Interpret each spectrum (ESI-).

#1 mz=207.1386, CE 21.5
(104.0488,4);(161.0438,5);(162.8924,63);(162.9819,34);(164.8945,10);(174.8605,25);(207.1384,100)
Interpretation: Likely inorganic or metal-containing ion. Estimated probability 0.80. The spectrum may be mixed. Observed at 16.9 min.

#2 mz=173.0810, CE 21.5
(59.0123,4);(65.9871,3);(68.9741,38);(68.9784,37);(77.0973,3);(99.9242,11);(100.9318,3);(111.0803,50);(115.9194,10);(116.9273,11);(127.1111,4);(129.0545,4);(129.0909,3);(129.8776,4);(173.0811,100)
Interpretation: Likely inorganic or metal-containing ion. This scan alone may not settle the call. Estimated probability 0.78. Observed at 16.9 min.

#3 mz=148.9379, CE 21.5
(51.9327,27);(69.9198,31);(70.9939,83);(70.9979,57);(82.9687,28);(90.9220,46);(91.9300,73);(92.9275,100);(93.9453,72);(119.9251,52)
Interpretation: Likely inorganic or metal-containing ion. Estimated probability 0.80. The spectrum may be mixed. Observed at 16.9 min.

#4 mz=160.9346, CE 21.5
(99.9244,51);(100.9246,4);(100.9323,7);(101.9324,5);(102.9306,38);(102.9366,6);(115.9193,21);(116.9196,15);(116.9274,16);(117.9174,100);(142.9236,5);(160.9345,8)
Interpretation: Likely inorganic or metal-containing ion. Estimated probability 0.80. The spectrum may be mixed. Observed at 16.9 min.

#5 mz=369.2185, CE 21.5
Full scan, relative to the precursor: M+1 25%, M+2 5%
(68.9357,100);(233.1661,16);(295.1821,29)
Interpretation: Ion formula probably C22H29N2O3-. This scan alone may not settle the call. Some main peaks are unassigned, so the spectrum may be mixed. Observed at 16.9 min.

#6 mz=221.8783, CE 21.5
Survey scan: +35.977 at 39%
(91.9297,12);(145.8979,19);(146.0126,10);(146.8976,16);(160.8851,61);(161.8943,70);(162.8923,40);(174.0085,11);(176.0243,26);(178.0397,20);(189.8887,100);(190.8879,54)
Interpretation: Likely inorganic or metal-containing ion. Estimated probability 0.80. Observed at 17.0 min.

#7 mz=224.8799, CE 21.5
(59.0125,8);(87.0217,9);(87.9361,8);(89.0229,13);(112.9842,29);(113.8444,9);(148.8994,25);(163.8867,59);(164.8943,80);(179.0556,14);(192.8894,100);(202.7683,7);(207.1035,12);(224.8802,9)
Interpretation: Likely inorganic or metal-containing ion. Estimated probability 0.80. Observed at 17.0 min.

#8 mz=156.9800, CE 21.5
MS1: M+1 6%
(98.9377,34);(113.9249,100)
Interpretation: Likely inorganic or metal-containing ion. Estimated probability 0.80. Observed at 17.0 min.

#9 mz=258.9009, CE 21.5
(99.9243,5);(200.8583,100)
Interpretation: Likely inorganic or metal-containing ion. This scan alone may not settle the call. Estimated probability 0.78. Observed at 17.0 min.

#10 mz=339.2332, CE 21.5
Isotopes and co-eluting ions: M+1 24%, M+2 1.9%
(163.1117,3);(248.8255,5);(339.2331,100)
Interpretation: Composition C23H31O2-; not identified further. Observed at 17.0 min.

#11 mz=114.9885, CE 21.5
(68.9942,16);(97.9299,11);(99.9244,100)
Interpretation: Likely inorganic or metal-containing ion. This scan alone may not settle the call. Estimated probability 0.78. The spectrum may be mixed. Observed at 17.0 min.

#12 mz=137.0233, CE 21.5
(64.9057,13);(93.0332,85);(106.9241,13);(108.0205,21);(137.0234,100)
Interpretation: Likely inorganic or metal-containing ion. This scan alone may not settle the call. Estimated probability 0.78. Observed at 17.0 min.

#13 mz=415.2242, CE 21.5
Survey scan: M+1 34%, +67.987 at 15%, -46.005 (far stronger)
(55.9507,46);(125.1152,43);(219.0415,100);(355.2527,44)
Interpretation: Ion formula probably C23H31N2O5-. Some main peaks are unassigned, so the spectrum may be mixed. Observed at 17.0 min.

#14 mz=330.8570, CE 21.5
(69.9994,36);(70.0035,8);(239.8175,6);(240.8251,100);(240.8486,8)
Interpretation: Likely inorganic or metal-containing ion. Estimated probability 0.80. Observed at 17.0 min.

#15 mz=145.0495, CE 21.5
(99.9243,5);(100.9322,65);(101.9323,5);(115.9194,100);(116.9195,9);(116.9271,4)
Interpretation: Likely inorganic or metal-containing ion. Estimated probability 0.80. The spectrum may be mixed. Observed at 17.0 min.

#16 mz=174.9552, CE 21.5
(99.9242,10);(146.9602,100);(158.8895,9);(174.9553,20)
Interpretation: Likely inorganic or metal-containing ion. This scan alone may not settle the call. Estimated probability 0.78. Observed at 17.0 min.

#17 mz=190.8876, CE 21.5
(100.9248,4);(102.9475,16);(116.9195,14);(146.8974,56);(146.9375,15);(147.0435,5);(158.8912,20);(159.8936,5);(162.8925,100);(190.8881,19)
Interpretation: Likely inorganic or metal-containing ion. Estimated probability 0.80. The spectrum may be mixed. Observed at 17.0 min.

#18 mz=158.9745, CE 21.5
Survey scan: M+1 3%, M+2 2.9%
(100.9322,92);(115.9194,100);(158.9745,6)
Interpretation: Likely inorganic or metal-containing ion. Estimated probability 0.80. Observed at 17.0 min.

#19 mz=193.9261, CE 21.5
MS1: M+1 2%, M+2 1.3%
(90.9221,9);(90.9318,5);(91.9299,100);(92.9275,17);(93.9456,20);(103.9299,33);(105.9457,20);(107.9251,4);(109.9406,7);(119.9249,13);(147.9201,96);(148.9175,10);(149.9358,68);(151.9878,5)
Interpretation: Likely inorganic or metal-containing ion. Estimated probability 0.80. Observed at 17.0 min.

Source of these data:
Organism: Solanum lycopersicum
Acquired on: Thermo Q Exactive Plus Orbitrap
Extract: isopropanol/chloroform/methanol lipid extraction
Method: C30 reversed phase, negative mode
Treatment: hypoxia (48 h waterlogging)
Strain: Moneymaker
Material: roots
Sample: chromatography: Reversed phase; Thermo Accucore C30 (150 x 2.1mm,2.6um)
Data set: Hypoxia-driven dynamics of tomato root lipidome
